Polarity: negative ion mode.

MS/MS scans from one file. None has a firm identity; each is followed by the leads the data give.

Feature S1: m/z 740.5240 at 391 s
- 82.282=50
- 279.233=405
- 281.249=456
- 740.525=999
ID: Fragments: 281.249 C18H33O2-, 279.233 C18H31O2-. Ion C41H75NO8P-, likely [M-H]- of C41H76NO8P; structure open. Class: Glycerophospholipids. Confidence 0.99.

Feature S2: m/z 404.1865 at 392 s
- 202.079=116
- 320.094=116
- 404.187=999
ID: Ion C25H26NO4-, likely [M-H]- of C25H27NO4; structure open. This scan alone may not settle the call. Confidence 0.82.

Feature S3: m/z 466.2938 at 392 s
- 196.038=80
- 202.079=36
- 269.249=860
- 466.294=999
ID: Fragment formulas: 269.249 C17H33O2-, 196.038 C5H11NO5P-. Probably LPE 17:0, C22H46NO7P, as [M-H]-. Confidence 0.81.

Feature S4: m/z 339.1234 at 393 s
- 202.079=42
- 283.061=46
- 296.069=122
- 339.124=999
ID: Losses from the precursor: C4H8 to 283.061. Ion C20H19O5-, likely [M-H]- of C20H20O5; structure open. Confidence 0.88.

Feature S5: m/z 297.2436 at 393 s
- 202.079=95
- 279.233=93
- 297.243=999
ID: Losses from the precursor: H2O to 279.233. The ion is C18H33O3-. This scan alone may not settle the call.

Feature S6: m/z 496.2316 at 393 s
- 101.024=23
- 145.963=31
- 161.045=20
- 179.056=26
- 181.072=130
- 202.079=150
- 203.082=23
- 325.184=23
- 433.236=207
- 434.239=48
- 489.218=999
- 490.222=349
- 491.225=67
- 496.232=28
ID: Ion formula probably C21H39NO10P-. This scan alone may not settle the call. Some main peaks are unassigned, so the spectrum may be mixed.

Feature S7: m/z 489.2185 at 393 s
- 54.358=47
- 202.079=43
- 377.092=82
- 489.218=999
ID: The ion is C32H29N2O3-. This scan alone may not settle the call.

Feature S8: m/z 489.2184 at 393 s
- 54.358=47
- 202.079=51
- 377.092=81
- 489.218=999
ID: The ion is C32H29N2O3-. This scan alone may not settle the call.
